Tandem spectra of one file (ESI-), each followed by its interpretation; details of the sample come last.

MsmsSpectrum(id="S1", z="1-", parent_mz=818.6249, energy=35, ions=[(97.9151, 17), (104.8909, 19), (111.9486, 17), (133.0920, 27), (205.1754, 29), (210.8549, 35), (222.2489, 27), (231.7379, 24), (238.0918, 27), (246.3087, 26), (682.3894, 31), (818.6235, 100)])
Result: Composition C45H89NO9P-; not identified further. This scan alone may not settle the call. Much of the strong signal is not assigned to this ion. Eluted at 9.3 min.

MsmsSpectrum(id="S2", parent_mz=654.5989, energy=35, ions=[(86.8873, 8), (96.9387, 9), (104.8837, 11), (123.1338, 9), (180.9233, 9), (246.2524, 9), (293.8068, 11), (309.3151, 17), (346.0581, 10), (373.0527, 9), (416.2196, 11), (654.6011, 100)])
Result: Composition C40H80NO5-; not identified further. Another ion of the same compound would help confirm this. The spectrum may be mixed. Eluted at 9.3 min.

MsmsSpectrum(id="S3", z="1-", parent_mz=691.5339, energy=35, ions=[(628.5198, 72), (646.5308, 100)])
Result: Likely inorganic or metal-containing ion. This scan alone may not settle the call. (p = 0.78). Eluted at 9.2 min.

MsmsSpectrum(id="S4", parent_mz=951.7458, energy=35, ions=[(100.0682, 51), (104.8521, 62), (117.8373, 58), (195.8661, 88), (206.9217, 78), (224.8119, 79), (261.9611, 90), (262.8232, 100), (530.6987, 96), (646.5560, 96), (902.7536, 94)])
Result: Tentative composition C56H101O11-. What was isolated is the M+2 isotope of that ion. Eluted at 9.2 min.

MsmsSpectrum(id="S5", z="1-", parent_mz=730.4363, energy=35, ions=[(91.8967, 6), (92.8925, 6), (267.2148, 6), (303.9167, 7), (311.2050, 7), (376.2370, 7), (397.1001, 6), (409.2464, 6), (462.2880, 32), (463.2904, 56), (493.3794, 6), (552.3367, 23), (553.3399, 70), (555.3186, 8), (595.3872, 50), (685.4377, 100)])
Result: Ranked ion formulas (unconfirmed): C37H64NO13- (85% of fragment height). Eluted at 9.2 min.

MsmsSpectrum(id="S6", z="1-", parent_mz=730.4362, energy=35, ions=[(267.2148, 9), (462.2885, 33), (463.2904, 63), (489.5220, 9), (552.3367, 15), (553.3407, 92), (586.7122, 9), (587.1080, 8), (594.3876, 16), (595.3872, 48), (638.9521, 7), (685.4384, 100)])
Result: Ranked ion formulas (unconfirmed): C37H64NO13- (77% of fragment height). Eluted at 9.3 min.

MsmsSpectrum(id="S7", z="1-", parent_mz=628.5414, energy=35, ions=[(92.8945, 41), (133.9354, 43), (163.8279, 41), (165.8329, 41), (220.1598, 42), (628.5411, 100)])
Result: Likely inorganic or metal-containing ion. (p = 0.65). Eluted at 9.3 min.

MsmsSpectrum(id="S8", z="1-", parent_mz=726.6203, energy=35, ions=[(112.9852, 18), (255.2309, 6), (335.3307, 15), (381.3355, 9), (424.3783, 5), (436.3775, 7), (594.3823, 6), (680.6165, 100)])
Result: Tentative composition C43H84NO7-. This scan alone may not settle the call. (p = 0.73). Eluted at 9.2 min.

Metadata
Organism: Homo sapiens
Mass spectrometer: Obitrap ID-X Tribrid
Method: HILIC, negative ESI, metabolomics
Clinical group: deceased body donor
Time: 219 days post-mortem
Decomposition stage: Skeletonised
Material: tibial bone
Project: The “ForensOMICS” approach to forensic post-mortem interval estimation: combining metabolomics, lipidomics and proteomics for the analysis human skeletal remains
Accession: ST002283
